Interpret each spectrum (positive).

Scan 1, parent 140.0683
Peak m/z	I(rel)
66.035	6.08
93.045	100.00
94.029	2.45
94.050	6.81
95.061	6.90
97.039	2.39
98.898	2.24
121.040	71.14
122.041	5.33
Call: Fragments with one fitting formula: 95.061 C5H7N2+, 93.045 C5H5N2+. No formula scored well. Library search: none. It comes off at 14 s.

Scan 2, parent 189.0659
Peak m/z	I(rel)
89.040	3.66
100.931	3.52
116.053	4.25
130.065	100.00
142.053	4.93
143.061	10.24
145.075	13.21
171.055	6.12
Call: Tentatively 2-(1H-indol-3-yl)-N-oxoacetamide, O=NC(=O)Cc1c[nH]c2ccccc12 (C10H8N2O2, [M+H]+). Estimated probability 0.65. It comes off at 239 s.
Structure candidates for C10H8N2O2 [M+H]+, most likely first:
  0.65 2-(1H-indol-3-yl)-N-oxoacetamide, O=NC(=O)Cc1c[nH]c2ccccc12
  0.35 none of these
Assigned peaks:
  130.065 C9H8N+
  143.061 C9H7N2+
  145.075 C9H9N2+
  171.055 C10H7N2O+

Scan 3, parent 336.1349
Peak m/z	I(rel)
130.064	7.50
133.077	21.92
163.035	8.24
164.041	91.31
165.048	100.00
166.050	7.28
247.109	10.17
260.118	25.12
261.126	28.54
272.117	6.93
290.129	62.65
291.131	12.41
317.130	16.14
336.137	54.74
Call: Mass differences fit CH2O2 to 290.129. Fragments with one fitting formula: 133.077 C8H9N2+. No formula scored well. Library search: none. It comes off at 247 s.

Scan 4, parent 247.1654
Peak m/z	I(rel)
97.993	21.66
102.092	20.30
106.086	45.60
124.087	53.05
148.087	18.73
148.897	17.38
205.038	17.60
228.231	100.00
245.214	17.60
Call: The ion at 124.087 would be the monomer if this is a proton-bound dimer. Fragments with one fitting formula: 148.087 C8H10N3+, 106.086 C4H12NO2+, 102.092 C5H12NO+. No formula scored well. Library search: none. It comes off at 274 s.

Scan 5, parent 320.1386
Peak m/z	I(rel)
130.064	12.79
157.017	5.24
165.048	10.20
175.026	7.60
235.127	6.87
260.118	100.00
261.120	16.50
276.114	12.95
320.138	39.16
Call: Mass differences fit C2H4O2 to 260.118. No formula scored well. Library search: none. It comes off at 276 s.

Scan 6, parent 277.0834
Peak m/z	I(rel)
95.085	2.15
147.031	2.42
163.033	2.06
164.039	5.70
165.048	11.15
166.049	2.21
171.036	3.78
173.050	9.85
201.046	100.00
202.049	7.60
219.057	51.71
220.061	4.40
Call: The ion is C16H14NaO3+. Another ion of the same compound would help confirm this. Much of the strong signal is not assigned to this ion. It comes off at 302 s.

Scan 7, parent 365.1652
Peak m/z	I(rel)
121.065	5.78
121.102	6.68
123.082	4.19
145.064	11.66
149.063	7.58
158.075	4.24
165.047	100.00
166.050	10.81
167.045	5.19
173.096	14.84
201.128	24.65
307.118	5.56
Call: Fragments with one fitting formula: 121.102 C9H13+, 121.065 C8H9O+. No formula scored well. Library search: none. It comes off at 375 s.

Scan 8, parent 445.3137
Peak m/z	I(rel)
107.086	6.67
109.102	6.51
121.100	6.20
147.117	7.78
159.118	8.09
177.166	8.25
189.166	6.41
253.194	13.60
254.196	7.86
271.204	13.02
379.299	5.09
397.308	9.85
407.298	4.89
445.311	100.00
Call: Fragments with one fitting formula: 147.117 C11H15+, 107.086 C8H11+. No formula scored well. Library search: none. It comes off at 381 s.

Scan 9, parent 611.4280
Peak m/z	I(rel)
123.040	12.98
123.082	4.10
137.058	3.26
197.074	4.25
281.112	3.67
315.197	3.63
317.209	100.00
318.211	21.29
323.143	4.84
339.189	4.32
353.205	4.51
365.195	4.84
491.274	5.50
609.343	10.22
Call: Best ion formula, uncertain: C36H60NaO6+. Estimated probability 0.72. It comes off at 405 s.
Assigned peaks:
  317.209 C18H30NaO3+

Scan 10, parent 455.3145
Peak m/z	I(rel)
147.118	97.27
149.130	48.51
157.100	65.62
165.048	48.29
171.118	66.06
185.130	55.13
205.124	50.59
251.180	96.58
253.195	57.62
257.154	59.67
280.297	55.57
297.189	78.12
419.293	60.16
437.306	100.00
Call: Best ion formula, uncertain: C29H43O4+. This scan alone may not settle the call. It comes off at 414 s.

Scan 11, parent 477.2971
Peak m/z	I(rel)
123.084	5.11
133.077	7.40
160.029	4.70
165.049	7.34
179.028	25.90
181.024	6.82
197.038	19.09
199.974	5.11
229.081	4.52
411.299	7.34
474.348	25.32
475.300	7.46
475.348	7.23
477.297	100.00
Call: Best ion formula, uncertain: C29H42NaO4+. Another ion of the same compound would help confirm this. It comes off at 416 s.

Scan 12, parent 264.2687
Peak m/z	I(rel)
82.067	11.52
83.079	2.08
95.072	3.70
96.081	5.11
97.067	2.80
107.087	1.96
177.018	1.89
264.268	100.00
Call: Best ion formula, uncertain: C18H34N+. This scan alone may not settle the call. It comes off at 421 s.

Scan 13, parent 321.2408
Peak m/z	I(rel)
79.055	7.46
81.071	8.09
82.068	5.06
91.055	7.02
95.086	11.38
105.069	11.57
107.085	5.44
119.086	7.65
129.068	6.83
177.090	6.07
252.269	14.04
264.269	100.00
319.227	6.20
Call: Best ion formula, uncertain: C18H34NaO3+. Another ion of the same compound would help confirm this. Much of the strong signal is not assigned to this ion. It comes off at 427 s.

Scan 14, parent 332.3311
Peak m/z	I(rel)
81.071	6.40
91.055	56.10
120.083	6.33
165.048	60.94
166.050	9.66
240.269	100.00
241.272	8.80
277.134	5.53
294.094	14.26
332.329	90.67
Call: Fragments with one fitting formula: 91.055 C7H7+, 81.071 C6H9+. Often a marker: 91.055 (benzyl or tropylium); isomers are possible. No formula scored well. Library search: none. It comes off at 429 s.

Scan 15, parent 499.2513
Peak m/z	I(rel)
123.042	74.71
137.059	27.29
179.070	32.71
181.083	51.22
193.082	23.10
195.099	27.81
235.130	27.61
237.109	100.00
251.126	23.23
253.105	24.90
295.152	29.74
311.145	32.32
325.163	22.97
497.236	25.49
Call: Tentative formulas, best first: C23H40NaO10+ (score 0.10, explains 92%). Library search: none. It comes off at 660 s.

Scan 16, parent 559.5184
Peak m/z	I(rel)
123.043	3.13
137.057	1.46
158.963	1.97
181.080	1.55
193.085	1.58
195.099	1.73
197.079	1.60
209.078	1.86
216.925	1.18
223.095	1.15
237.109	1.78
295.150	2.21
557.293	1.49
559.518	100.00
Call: Best ion formula, uncertain: C34H68N2NaO2+. Another ion of the same compound would help confirm this. It comes off at 673 s.

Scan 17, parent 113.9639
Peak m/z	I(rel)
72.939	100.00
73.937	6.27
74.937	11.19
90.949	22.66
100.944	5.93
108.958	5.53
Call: Reads as inorganic or metal-containing ion. Estimated probability 0.80. It comes off at 736 s.

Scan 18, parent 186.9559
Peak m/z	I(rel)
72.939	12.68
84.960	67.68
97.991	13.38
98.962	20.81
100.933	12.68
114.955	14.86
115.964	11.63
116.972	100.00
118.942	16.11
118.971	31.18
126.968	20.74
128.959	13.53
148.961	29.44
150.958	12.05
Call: Reads as inorganic or metal-containing ion. Estimated probability 0.80. It comes off at 741 s.

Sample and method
Organism or sample type: Rhinoceros unicornis
Instrument: maXis
Study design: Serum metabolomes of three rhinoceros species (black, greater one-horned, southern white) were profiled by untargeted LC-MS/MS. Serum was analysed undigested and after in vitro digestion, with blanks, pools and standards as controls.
Preparation in this study: Serum extracted with methanol; C18 reversed-phase UHPLC on Bruker maXis Q-TOF, positive mode LC-MS/MS.
Sample: treatment: digested; extract: methanol; material: serum
Dataset: SD Zoo - Rhino serum - 2020
Repository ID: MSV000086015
